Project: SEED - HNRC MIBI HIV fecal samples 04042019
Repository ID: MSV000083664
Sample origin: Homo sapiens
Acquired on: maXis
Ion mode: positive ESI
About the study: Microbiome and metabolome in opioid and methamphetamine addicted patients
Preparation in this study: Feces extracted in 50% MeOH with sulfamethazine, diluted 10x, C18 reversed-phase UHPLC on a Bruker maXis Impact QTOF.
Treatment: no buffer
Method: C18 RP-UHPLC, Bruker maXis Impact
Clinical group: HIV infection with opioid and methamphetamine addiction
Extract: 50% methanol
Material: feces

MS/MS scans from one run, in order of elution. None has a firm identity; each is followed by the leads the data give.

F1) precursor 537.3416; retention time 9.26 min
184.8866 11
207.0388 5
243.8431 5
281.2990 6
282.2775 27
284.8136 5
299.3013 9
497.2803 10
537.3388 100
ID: Tentative composition C28H50NaO8+. This ion alone may not settle the call.

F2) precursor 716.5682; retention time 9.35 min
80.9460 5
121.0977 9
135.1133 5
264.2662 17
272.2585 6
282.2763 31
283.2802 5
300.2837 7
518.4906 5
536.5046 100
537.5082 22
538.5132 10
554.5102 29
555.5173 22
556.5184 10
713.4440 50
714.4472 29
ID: Tentative composition C40H78NO9+. This scan alone may not settle the call.

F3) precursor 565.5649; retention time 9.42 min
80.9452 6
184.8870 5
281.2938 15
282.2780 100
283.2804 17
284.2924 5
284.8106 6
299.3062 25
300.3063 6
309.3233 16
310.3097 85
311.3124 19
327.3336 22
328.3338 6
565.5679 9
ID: Likely N-[2-(hexadecanoylamino)ethyl]octadecanamide, CCCCCCCCCCCCCCCCCC(=O)NCCNC(=O)CCCCCCCCCCCCCCC or a close isomer (C36H72N2O2, [M+H]+). Likely class: Fatty Acyls. (p = 0.73).
Peak formulas, by exact mass: 327.3336 C20H43N2O+ | 310.3097 C20H40NO+ | 309.3233 C20H41N2+ | 284.2924 C18H38NO+ | 282.2780 C18H36NO+ | 281.2938 C18H37N2+
Chance of each structure for C36H72N2O2 [M+H]+: 0.73 N-[2-(hexadecanoylamino)ethyl]octadecanamide, CCCCCCCCCCCCCCCCCC(=O)NCCNC(=O)CCCCCCCCCCCCCCC | 0.27 something else

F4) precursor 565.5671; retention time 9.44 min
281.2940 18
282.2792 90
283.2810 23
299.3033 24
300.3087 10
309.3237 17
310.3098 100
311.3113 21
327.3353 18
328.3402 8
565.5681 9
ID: Tentatively N-[2-(hexadecanoylamino)ethyl]octadecanamide, CCCCCCCCCCCCCCCCCC(=O)NCCNC(=O)CCCCCCCCCCCCCCC or a related isomer (C36H72N2O2, [M+H]+). This scan alone may not settle the call. (p = 0.69).
Peak formulas, by exact mass: 327.3353 C20H43N2O+ | 310.3098 C20H40NO+ | 309.3237 C20H41N2+ | 299.3033 C18H39N2O+ | 282.2792 C18H36NO+ | 281.2940 C18H37N2+
Chance of each structure for C36H72N2O2 [M+H]+: 0.69 N-[2-(hexadecanoylamino)ethyl]octadecanamide, CCCCCCCCCCCCCCCCCC(=O)NCCNC(=O)CCCCCCCCCCCCCCC | 0.31 something else

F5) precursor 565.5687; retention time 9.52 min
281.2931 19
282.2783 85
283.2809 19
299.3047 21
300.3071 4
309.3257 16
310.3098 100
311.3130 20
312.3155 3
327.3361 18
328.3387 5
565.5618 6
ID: Likely N-[2-(hexadecanoylamino)ethyl]octadecanamide, CCCCCCCCCCCCCCCCCC(=O)NCCNC(=O)CCCCCCCCCCCCCCC or a close isomer (C36H72N2O2, [M+H]+). (p = 0.73).
Peak formulas, by exact mass: 565.5618 C36H73N2O2+ (precursor) | 327.3361 C20H43N2O+ | 310.3098 C20H40NO+ | 309.3257 C20H41N2+ | 299.3047 C18H39N2O+ | 282.2783 C18H36NO+ | 281.2931 C18H37N2+
Chance of each structure for C36H72N2O2 [M+H]+: 0.73 N-[2-(hexadecanoylamino)ethyl]octadecanamide, CCCCCCCCCCCCCCCCCC(=O)NCCNC(=O)CCCCCCCCCCCCCCC | 0.27 something else

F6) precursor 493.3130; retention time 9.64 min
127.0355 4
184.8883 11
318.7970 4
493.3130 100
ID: The ion is C26H46NaO7+. This ion alone may not settle the call.

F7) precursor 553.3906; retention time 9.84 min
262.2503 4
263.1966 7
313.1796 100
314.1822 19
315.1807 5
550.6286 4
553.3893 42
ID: Ion C30H58NaO5S+, likely [M+Na]+ of C30H58O5S; structure open. (p = 0.71).
Chance of each structure for C30H58O5S [M+Na]+: 0.37 Didodecyl 3,3'-sulphinylbispropionate, CCCCCCCCCCCCOC(=O)CC[S+]([O-])CCC(=O)OCCCCCCCCCCCC | 0.63 something else

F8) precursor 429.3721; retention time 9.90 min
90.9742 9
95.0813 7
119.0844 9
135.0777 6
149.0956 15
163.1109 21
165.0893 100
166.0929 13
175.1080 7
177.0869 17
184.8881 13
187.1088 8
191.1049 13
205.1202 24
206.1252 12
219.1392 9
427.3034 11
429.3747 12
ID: Ion C29H49O2+, likely [M+H]+ of C29H48O2; structure open. (p = 0.70).
Peak formulas, by exact mass: 205.1202 C13H17O2+ | 191.1049 C12H15O2+ | 187.1088 C13H15O+ | 175.1080 C12H15O+ | 165.0893 C10H13O2+ | 163.1109 C11H15O+ | 149.0956 C10H13O+ | 135.0777 C9H11O+ | 119.0844 C9H11+
Chance of each structure for C29H48O2 [M+H]+: 0.30 C=C(C)CCCC(C)CCCC(C)CCCC1(C)CCc2c(C)c(O)c(C)c(C)c2O1 | 0.03 C=C(C)C(CCC(C)CCCC(C)C)CCC1(C)CCc2c(C)c(O)c(C)c(C)c2O1 | 0.67 something else

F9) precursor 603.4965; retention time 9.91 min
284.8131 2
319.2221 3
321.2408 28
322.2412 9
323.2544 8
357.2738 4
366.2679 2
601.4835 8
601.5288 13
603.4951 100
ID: Tentative composition C36H68NaO5+. (p = 0.80).
Peak formulas, by exact mass: 603.4951 C36H68NaO5+ (precursor) | 357.2738 C22H38NaO2+ | 321.2408 C20H33O3+
Chance of each structure for C36H68O5 [M+Na]+: 0.17 [(Z,12R)-12-hydroxyoctadec-9-enoyl] 12-hydroxyoctadecanoate, CCCCCCC(O)CC=CCCCCCCCC(=O)OC(=O)CCCCCCCCCCC(O)CCCCCC | 0.09 12-(12-hydroxyoctadecanoyloxy)octadec-9-enoic acid, CCCCCCC(O)CCCCCCCCCCC(=O)OC(CC=CCCCCCCCC(=O)O)CCCCCC | 0.74 something else

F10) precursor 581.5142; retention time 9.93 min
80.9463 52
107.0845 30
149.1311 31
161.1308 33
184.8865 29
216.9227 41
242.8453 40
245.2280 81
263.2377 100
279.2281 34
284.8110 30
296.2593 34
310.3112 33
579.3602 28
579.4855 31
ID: Tentative composition C36H69O5+. This scan alone may not settle the call.

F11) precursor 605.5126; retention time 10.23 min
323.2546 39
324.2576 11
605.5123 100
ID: Tentative composition C36H70NaO5+. This ion alone may not settle the call. (p = 0.71)

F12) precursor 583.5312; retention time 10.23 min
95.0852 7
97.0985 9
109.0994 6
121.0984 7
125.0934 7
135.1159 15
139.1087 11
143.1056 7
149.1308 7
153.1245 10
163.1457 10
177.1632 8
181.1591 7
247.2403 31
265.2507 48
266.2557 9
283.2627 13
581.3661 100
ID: Ion C36H71O5+, likely [M+H]+ of C36H70O5; structure open. This scan alone may not settle the call. (p = 0.71).
Peak formulas, by exact mass: 283.2627 C18H35O2+ | 265.2507 C18H33O+ | 247.2403 C18H31+ | 177.1632 C13H21+ | 163.1457 C12H19+ | 153.1245 C10H17O+ | 149.1308 C11H17+ | 143.1056 C8H15O2+ | 139.1087 C9H15O+ | 135.1159 C10H15+ | 125.0934 C8H13O+ | 121.0984 C9H13+ | 109.0994 C8H13+ | 97.0985 C7H13+ | 95.0852 C7H11+
Chance of each structure for C36H70O5 [M+H]+: 0.07 12-(12-hydroxyoctadecanoyloxy)octadecanoic acid, CCCCCCC(O)CCCCCCCCCCC(=O)OC(CCCCCC)CCCCCCCCCCC(=O)O | 0.04 12-(7-hydroxyoctadecanoyloxy)octadecanoic acid, CCCCCCCCCCCC(O)CCCCCC(=O)OC(CCCCCC)CCCCCCCCCCC(=O)O | 0.03 18-(18-hydroxyoctadecanoyloxy)octadecanoic acid, O=C(O)CCCCCCCCCCCCCCCCCOC(=O)CCCCCCCCCCCCCCCCCO | 0.86 something else

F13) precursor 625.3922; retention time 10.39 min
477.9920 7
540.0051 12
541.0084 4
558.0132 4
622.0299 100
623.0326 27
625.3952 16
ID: Tentative composition C32H58NaO10+. This ion alone may not settle the call. Much of the strong signal is not assigned to this ion.

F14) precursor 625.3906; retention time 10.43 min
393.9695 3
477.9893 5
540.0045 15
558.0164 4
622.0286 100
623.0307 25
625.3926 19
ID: The ion is C32H58NaO10+. This ion alone may not settle the call. Much of the strong signal is not assigned to this ion.

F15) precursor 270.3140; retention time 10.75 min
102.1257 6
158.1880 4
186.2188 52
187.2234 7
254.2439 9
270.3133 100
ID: Tentative composition C18H40N+. (p = 0.80).
Peak formulas, by exact mass: 270.3133 C18H40N+ (precursor) | 186.2188 C12H28N+ | 158.1880 C10H24N+ | 102.1257 C6H16N+
